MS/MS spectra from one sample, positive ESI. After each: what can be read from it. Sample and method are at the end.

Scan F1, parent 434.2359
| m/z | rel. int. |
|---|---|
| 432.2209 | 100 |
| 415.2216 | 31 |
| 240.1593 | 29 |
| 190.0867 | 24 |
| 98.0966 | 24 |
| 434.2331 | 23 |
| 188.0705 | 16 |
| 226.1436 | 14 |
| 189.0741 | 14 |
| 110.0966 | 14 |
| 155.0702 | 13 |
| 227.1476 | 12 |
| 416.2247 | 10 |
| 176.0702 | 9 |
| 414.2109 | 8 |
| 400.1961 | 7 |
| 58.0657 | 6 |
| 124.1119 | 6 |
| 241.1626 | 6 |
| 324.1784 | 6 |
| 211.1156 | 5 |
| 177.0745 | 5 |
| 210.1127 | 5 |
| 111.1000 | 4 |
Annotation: Small ions: 110.0966 C7H12N+, 98.0966 C6H12N+, 58.0657 C3H8N+. No formula scored well. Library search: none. Observed at 861 s.

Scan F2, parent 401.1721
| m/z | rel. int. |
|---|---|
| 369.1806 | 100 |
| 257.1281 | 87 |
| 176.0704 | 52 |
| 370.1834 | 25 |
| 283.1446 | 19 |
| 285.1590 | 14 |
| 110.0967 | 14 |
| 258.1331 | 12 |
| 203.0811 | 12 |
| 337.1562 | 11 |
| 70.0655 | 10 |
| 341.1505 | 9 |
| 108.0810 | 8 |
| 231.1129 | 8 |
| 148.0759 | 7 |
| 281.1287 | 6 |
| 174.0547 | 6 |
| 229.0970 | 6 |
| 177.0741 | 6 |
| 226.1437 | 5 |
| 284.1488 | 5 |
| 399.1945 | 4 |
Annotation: Losses from the precursor: CH2O2 + H2O to 337.1562. Peaks explained: 285.1590 C17H21N2O2+, 283.1446 C17H19N2O2+, 257.1281 C15H17N2O2+, 176.0704 C10H10NO2+. Ion C21H25N2O6+, likely [M+H]+ of C21H24N2O6; structure open. Observed at 859 s.

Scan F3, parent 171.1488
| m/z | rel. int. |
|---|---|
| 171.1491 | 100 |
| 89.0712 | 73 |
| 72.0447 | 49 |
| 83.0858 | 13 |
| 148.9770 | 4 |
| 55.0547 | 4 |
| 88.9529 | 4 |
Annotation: Fragment formulas: 89.0712 C3H9N2O+, 83.0858 C6H11+, 72.0447 C3H6NO+. Ion C9H19N2O+, likely [M+H]+ of C9H18N2O; structure open. Observed at 862 s.
Ranked candidates for C9H18N2O [M+H]+: 3-Cyclohexyl-1,1-dimethylurea, CN(C)C(=O)NC1CCCCC1 14% | other 86%

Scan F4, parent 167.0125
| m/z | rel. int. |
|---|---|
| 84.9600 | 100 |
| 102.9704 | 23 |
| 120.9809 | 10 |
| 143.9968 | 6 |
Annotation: Reads as inorganic or metal-containing ion. Observed at 861 s.

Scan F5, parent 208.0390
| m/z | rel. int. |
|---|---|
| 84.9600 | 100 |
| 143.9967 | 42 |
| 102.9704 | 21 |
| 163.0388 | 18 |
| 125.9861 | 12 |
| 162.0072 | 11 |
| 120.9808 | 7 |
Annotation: Probably not a sample metabolite as such: calcium adduct ion, CaC7H10N3O2+. Observed at 854 s.

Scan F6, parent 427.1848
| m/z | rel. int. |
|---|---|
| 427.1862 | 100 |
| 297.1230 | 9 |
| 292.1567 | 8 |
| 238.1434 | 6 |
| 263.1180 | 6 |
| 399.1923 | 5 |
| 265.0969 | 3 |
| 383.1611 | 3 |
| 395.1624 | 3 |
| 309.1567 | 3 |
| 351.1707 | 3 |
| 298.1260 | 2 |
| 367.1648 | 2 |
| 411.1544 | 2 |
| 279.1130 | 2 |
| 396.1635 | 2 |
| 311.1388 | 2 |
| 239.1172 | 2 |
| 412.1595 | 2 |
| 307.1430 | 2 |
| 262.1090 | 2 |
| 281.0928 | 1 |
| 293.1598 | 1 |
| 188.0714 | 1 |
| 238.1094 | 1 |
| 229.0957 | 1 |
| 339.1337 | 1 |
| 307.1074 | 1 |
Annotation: Losses from the precursor: C2H4O2 to 367.1648. Ion C23H27N2O6+, likely [M+H]+ of C23H26N2O6; structure open. Observed at 862 s.

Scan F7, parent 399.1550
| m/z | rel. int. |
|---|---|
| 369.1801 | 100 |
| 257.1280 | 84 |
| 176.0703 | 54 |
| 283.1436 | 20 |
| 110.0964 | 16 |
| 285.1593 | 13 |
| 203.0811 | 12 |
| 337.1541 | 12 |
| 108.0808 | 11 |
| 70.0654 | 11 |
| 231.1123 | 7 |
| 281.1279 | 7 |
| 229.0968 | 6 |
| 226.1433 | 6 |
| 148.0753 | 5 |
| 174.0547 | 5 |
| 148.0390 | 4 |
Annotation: Fragment formulas: 285.1593 C17H21N2O2+, 283.1436 C17H19N2O2+, 257.1280 C15H17N2O2+, 203.0811 C11H11N2O2+, 176.0703 C10H10NO2+, 110.0964 C7H12N+. Ion C21H23N2O6+, likely [M+H]+ of C21H22N2O6; structure open. Observed at 857 s.

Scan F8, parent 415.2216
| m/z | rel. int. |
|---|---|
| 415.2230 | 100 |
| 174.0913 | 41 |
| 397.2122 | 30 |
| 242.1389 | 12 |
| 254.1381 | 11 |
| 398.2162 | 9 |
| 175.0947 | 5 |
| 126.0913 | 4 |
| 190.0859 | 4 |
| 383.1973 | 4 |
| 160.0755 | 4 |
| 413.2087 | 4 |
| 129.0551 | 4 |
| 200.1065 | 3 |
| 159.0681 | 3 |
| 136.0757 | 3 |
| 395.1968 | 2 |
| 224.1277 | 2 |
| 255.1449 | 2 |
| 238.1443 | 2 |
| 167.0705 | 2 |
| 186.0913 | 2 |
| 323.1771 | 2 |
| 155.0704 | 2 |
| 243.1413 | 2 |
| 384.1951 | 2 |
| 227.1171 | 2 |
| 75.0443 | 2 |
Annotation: Losses from the precursor: H2O to 397.2122. Peaks explained: 397.2122 C23H29N2O4+, 174.0913 C11H12NO+. [M+H]+ of C23H30N2O5; probably 7-Hydroxymitragynine, CCC1CN2CCC3(O)C(=Nc4cccc(OC)c43)C2CC1C(=COC)C(=O)OC or a near isomer. Observed at 855 s.
Ranked candidates for C23H30N2O5 [M+H]+: 7-Hydroxymitragynine, CCC1CN2CCC3(O)C(=Nc4cccc(OC)c43)C2CC1C(=COC)C(=O)OC 7% | CCC1CN2CCC3C(=Nc4cccc(OC)c43)C2(O)CC1C(=COC)C(=O)OC 7% | C=CC1CN2CCC3(Nc4cccc(OC)c4C3O)C2CC1C(=COC)C(=O)OC (in silico) 3% | other 83%

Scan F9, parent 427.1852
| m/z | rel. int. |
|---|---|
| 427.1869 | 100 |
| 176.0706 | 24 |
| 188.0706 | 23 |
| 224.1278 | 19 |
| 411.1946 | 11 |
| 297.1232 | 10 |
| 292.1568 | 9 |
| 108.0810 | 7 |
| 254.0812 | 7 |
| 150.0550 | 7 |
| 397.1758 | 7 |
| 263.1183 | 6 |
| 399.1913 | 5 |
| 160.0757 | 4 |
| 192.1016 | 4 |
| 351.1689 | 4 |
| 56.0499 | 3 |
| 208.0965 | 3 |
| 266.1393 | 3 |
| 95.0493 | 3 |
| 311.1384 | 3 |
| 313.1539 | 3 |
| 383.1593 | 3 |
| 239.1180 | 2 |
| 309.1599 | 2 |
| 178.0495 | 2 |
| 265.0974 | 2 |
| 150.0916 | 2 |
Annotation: Losses from the precursor: CO to 399.1913, CH2O to 397.1758. Fragments: 224.1278 C12H18NO3+, 188.0706 C11H10NO2+, 176.0706 C10H10NO2+. Ion C23H27N2O6+, likely [M+H]+ of C23H26N2O6; structure open. Observed at 854 s.

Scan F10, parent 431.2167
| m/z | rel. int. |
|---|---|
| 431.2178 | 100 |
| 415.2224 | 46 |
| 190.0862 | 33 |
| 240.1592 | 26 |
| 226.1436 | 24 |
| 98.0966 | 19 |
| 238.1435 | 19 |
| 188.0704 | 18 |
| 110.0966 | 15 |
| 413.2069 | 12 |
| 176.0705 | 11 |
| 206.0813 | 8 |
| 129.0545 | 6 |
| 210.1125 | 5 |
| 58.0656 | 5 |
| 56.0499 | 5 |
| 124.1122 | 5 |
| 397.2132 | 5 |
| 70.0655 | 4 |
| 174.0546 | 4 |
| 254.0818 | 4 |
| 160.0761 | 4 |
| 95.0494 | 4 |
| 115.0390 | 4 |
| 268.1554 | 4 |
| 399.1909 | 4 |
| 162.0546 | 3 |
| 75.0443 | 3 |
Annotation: Losses from the precursor: H2O to 413.2069. Assigned ions: 240.1592 C13H22NO3+, 226.1436 C12H20NO3+, 190.0862 C11H12NO2+, 98.0966 C6H12N+. Ion C23H31N2O6+, likely [M+H]+ of C23H30N2O6; structure open. Observed at 858 s.
Ranked candidates for C23H30N2O6 [M+H]+: CCC1CN2CCC3(OO)C(=Nc4cccc(OC)c43)C2CC1C(=COC)C(=O)OC 11% | other 89%

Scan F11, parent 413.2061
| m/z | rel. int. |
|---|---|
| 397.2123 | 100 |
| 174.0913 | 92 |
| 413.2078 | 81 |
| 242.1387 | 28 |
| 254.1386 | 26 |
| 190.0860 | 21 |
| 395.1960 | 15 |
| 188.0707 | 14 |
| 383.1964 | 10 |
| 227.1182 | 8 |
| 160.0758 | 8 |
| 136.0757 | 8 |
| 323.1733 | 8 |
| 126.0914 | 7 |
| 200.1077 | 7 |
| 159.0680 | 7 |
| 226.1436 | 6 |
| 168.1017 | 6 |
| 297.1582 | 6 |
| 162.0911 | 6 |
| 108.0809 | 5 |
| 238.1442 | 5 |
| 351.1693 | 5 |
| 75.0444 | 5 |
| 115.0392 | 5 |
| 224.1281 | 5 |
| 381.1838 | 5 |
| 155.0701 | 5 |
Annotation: Losses from the precursor: H2O to 395.1960, CH2O to 383.1964. Peaks explained: 242.1387 C12H20NO4+, 174.0913 C11H12NO+. Ion C23H29N2O5+, likely [M+H]+ of C23H28N2O5; structure open. Observed at 856 s.

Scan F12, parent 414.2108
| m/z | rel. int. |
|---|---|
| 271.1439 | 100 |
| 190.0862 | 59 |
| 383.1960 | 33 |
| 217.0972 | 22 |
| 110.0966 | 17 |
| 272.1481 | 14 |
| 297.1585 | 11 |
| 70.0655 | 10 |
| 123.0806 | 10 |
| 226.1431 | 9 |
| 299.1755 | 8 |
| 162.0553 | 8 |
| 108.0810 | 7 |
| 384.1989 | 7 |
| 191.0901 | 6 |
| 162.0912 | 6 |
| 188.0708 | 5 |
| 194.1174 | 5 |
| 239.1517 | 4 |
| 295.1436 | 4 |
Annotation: Ion C23H29N2O5+, likely [M+H]+ of C23H28N2O5; structure open. The selected precursor is its M+1 isotope peak. Observed at 863 s.

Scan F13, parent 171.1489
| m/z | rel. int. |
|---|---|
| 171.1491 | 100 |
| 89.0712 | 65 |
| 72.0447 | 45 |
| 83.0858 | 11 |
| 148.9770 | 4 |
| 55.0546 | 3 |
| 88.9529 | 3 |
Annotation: Fragment formulas: 89.0712 C3H9N2O+, 72.0447 C3H6NO+. Ion C9H19N2O+, likely [M+H]+ of C9H18N2O; structure open. Observed at 858 s.
Ranked candidates for C9H18N2O [M+H]+: 3-Cyclohexyl-1,1-dimethylurea, CN(C)C(=O)NC1CCCCC1 14% | other 86%

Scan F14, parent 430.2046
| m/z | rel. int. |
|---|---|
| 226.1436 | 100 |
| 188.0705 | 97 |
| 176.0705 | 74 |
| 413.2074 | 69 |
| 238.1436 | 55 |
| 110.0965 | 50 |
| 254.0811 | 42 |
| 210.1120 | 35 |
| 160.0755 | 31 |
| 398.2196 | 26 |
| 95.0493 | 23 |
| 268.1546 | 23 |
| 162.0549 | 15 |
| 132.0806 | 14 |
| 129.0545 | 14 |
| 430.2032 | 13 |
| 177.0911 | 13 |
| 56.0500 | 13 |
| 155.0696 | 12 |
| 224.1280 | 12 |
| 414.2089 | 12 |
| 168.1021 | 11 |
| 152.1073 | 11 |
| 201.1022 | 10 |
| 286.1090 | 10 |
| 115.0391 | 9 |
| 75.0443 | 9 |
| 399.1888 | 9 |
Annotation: Ion C23H29N2O6+, likely [M+H]+ of C23H28N2O6; structure open. The selected precursor is its M+1 isotope peak. Observed at 855 s.

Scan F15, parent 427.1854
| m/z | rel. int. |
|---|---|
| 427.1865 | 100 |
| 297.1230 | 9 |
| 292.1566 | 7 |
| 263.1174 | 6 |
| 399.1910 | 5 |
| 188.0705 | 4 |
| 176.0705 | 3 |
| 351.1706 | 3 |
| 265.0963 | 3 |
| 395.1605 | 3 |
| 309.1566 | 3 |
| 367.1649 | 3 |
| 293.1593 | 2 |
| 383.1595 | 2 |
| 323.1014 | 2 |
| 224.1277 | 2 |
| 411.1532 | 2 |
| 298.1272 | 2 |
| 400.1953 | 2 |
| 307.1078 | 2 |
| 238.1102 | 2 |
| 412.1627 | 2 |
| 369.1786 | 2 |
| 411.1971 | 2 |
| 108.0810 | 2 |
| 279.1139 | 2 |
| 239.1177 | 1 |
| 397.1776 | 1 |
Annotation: Losses from the precursor: CO to 399.1910, CH4O to 395.1605, C2H4O2 to 367.1649. Main product ions: 399.1910 C22H27N2O5+, 351.1706 C21H23N2O3+, 297.1230 C17H17N2O3+, 263.1174 C17H15N2O+, 188.0705 C11H10NO2+, 176.0705 C10H10NO2+. Ion C23H27N2O6+, likely [M+H]+ of C23H26N2O6; structure open. Observed at 858 s.

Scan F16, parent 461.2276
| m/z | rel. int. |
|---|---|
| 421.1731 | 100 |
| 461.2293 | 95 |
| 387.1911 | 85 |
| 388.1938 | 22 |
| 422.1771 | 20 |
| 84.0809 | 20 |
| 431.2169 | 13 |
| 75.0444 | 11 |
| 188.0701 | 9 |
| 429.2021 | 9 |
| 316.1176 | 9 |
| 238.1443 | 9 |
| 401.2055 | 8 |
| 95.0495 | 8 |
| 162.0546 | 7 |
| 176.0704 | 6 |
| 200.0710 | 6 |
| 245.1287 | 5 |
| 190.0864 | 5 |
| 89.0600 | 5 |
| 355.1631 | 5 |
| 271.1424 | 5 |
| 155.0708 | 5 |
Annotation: Losses from the precursor: CH2O to 431.2169. Small ions: 95.0495 C6H7O+, 84.0809 C5H10N+, 75.0444 C3H7O2+. No formula scored well. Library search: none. Observed at 862 s.

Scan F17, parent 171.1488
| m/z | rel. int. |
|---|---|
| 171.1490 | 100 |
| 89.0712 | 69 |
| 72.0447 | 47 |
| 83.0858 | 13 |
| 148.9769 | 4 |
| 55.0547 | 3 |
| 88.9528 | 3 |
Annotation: Fragment formulas: 89.0712 C3H9N2O+, 83.0858 C6H11+, 72.0447 C3H6NO+. Ion C9H19N2O+, likely [M+H]+ of C9H18N2O; structure open. Observed at 854 s.
Ranked candidates for C9H18N2O [M+H]+: 3-Cyclohexyl-1,1-dimethylurea, CN(C)C(=O)NC1CCCCC1 14% | other 86%

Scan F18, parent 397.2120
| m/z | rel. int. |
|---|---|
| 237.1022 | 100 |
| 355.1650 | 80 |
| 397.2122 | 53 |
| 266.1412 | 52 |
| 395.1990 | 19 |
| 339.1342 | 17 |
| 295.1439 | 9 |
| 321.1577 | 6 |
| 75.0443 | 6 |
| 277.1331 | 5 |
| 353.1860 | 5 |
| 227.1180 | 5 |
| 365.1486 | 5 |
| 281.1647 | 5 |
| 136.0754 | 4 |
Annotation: Losses from the precursor: C3H6 to 355.1650. Main product ions: 355.1650 C20H23N2O4+, 339.1342 C19H19N2O4+, 237.1022 C15H13N2O+. Ion C23H29N2O4+, likely [M+H]+ of C23H28N2O4; structure open. Observed at 853 s.
Ranked candidates for C23H28N2O4 [M+H]+: CCC1CN2CCC3=c4c(OC)cccc4=NC3=C2CC1C(=COC)C(=O)OC 13% | CCCOC(=O)c1ccc(OCC(O)Cn2c(CCC)nc3ccccc32)cc1 3% | CCC1CN2CCc3c([nH]c4cccc(OC)c34)C2=CC1C(=COC)C(=O)OC 3% | other 81%

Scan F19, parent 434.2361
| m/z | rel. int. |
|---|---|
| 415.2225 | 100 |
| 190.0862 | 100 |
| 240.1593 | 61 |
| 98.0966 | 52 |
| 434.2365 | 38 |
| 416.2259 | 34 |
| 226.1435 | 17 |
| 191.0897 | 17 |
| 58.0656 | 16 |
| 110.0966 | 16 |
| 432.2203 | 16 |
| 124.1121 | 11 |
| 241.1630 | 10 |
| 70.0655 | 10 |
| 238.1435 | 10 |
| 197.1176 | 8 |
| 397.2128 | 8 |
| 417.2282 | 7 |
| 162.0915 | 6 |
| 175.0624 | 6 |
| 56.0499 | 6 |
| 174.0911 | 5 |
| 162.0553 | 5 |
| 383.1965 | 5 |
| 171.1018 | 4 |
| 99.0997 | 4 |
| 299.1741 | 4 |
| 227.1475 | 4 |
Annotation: Small ions: 110.0966 C7H12N+, 98.0966 C6H12N+, 58.0656 C3H8N+. Tentative formulas, best first: C20H36NO9+ 0.40. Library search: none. Observed at 857 s.

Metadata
Source: Mitragyna speciosa
Acquired on: Q Exactive Plus
Strain: red vein
Material: leaf
Method: positive mode, Q Exactive Plus
Study: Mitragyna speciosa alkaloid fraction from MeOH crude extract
